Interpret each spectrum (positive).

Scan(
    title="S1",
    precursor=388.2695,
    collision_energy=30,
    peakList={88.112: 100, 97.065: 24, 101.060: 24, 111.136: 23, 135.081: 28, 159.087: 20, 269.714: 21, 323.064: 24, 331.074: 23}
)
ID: Best ion formula, uncertain: C20H38NO6+. A better scan would help confirm this. Estimated probability 0.71. The spectrum may be mixed. tR 2.0 min.
Peaks:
  101.060 C5H9O2+
  97.065 C6H9O+
  88.112 C5H14N+

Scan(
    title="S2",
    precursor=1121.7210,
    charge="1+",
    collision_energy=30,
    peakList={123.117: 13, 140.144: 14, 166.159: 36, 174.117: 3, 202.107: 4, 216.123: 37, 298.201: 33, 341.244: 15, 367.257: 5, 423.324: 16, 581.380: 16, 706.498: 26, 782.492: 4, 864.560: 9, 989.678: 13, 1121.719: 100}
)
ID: Neutral losses: C5H8O4 to 989.678. Small ions: 166.159 C11H20N+. No formula scored well. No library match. tR 2.0 min.

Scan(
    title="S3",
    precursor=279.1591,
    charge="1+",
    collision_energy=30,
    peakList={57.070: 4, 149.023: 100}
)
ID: Tentatively Dibutyl phthalate, CCCCOC(=O)c1ccccc1C(=O)OCCCC or a related isomer (C16H22O4, [M+H]+). Class: Benzene and substituted derivatives. Estimated probability 0.55. tR 2.0 min.
Peaks:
  149.023 C8H5O3+
  57.070 C4H9+
Ranked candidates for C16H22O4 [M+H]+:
  0.55 Dibutyl phthalate, CCCCOC(=O)c1ccccc1C(=O)OCCCC
  0.11 Diisobutyl phthalate, CC(C)COC(=O)c1ccccc1C(=O)OCC(C)C
  0.34 none of these

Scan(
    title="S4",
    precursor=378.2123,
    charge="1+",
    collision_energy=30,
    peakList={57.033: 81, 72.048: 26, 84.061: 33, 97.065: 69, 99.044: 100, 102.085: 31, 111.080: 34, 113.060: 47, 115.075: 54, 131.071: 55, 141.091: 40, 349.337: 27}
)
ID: Ion C17H32NO8+, likely [M+NH4]+ of C17H28O8; structure open. A better scan would help confirm this. Estimated probability 0.86. tR 2.0 min.
Peaks:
  141.091 C8H13O2+
  131.071 C6H11O3+
  115.075 C6H11O2+
  113.060 C6H9O2+
  111.080 C7H11O+
  99.044 C5H7O2+
  97.065 C6H9O+
  57.033 C3H5O+
Ranked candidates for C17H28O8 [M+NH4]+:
  0.34 C(OCC(COCC1CO1)(COCC1CO1)COCC1CO1)C1CO1
  0.05 CCC(=O)OCC(COC(=O)CC)(COC(=O)CC)COC(=O)CC
  0.61 none of these

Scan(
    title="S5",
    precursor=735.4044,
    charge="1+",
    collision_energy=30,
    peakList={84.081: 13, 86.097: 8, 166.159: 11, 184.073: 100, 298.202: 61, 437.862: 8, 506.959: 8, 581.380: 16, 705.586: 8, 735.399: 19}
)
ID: Small ions: 166.159 C11H20N+, 84.081 C5H10N+. No formula scored well. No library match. tR 2.0 min.

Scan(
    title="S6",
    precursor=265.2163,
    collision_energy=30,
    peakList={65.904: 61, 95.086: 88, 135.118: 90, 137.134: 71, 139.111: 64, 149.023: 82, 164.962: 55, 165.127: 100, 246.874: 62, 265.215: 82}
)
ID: Best ion formula, uncertain: C17H29O2+. A better scan would help confirm this. Estimated probability 0.82. tR 2.0 min.
Peaks:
  265.215 C17H29O2+ (precursor)
  165.127 C11H17O+
  139.111 C9H15O+
  135.118 C10H15+
  95.086 C7H11+
Ranked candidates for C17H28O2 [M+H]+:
  0.20 COC(=O)CC=C(C)CCC1=C(C)CCCC1(C)C
  0.03 COC1CC=C(OC2CCC(C(C)C)=CC2C)CC1
  0.03 C=C(CCCC)C(=O)OC1CC2CCC1(C)C2(C)C
  0.74 none of these

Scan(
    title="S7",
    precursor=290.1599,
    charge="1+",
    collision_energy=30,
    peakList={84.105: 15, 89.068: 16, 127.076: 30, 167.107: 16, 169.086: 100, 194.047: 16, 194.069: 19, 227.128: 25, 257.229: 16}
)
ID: Ion C13H24NO6+, likely [M+NH4]+ of C13H20O6; structure open. Estimated probability 0.80. tR 2.0 min.
Peaks:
  227.128 C12H19O4+ (CH5NO2 lost)
  169.086 C9H13O3+
  167.107 C10H15O2+
  127.076 C7H11O2+

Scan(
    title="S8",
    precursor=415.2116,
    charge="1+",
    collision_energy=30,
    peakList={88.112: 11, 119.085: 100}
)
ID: Best ion formula, uncertain: C24H31O6+. A better scan would help confirm this. Estimated probability 0.88. tR 2.0 min.
Peaks:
  119.085 C9H11+
Ranked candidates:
  0.21 Schizandrin, COc1cc2c(c(OC)c1OC)-c1c(cc(OC)c(OC)c1OC)CC(C)(O)C(C)C2 as [M+H-H2O]+
  0.04 Dimethyldibenzylidene sorbitol, Cc1ccc(C2OC3COC(c4ccc(C)c(C)c4)OC3C(C(O)CO)O2)cc1C as [M+H]+
  0.03 CCc1ccc(C2OC3COC(c4ccc(CC)cc4)OC3C(C(O)CO)O2)cc1 as [M+H]+
  0.72 none of these

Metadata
Species: Caenorhabditis elegans
Instrument: Thermo Orbitrap ID-X Tribrid
Medium: NGM plates with OP50, 51 mM NaCl
Method: positive mode lipidomics, C18
Time: day 1 adult
Material: whole worms (day 1 adults)
Genotype: wild type
This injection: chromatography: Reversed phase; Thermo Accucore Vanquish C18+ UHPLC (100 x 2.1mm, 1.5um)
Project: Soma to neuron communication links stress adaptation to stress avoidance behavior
